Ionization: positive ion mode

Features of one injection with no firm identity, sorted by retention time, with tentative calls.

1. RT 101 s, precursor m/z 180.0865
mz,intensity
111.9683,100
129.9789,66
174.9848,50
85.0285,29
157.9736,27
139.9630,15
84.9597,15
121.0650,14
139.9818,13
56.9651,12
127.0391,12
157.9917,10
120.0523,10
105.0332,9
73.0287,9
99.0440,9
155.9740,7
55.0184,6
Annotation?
Best ion formula, uncertain: C6H14NO5+. Much of the strong signal is not assigned to this ion.

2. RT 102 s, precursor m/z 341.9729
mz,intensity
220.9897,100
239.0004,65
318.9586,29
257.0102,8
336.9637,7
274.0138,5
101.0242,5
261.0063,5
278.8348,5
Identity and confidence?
Ranked ion formulas (unconfirmed): C12H8NO7S2+, score 0.18. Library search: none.

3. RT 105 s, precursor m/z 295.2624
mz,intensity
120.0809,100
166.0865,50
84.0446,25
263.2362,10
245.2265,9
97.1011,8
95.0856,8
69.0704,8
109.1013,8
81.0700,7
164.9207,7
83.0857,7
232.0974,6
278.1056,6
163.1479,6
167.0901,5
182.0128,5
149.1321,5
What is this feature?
Mass differences fit CH4O to 263.2362. Small ions: 163.1479 C12H19+, 149.1321 C11H17+, 109.1013 C8H13+, 97.1011 C7H13+, 95.0856 C7H11+, 84.0446 C4H6NO+, 83.0857 C6H11+, 81.0700 C6H9+, 69.0704 C5H9+. Commonly read as 84.0446 (glutamate or glutamine fragment), though other structures fit. Formula: undetermined. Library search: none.

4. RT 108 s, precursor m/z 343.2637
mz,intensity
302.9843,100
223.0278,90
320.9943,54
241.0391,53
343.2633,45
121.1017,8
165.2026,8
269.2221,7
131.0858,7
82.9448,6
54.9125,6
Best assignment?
Small ions: 131.0858 C10H11+, 121.1017 C9H13+. Formula: undetermined. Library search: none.

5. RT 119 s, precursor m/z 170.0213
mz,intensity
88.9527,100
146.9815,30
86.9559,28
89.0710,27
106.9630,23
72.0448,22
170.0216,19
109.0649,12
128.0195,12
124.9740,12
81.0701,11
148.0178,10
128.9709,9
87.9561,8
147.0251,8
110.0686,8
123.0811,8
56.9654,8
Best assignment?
Best ion formula, uncertain: C8H5NNaO2+. Another ion of the same compound would help confirm this. Much of the strong signal is not assigned to this ion.

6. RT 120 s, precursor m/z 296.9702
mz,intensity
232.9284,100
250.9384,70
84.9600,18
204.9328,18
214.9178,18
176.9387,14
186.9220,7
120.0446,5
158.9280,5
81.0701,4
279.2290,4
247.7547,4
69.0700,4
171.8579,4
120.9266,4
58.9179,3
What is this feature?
Reads as inorganic or metal-containing ion. (p = 0.80)

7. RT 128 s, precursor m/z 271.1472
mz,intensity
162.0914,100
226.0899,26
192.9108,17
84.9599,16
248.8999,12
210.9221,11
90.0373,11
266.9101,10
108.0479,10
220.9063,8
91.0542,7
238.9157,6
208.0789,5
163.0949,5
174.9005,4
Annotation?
Mass differences fit C2H7N to 226.0899. Small ions: 91.0542 C7H7+. Ranked ion formulas (unconfirmed): C13H23N2O2S+, score 0.25. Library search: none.

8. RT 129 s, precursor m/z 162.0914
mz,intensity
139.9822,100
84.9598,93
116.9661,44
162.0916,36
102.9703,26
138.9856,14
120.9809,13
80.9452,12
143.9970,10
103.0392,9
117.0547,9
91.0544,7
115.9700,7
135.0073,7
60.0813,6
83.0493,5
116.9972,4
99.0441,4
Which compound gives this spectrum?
Best ion formula, uncertain: C10H12NO+. Possibly formed in the source. Much of the strong signal is not assigned to this ion.
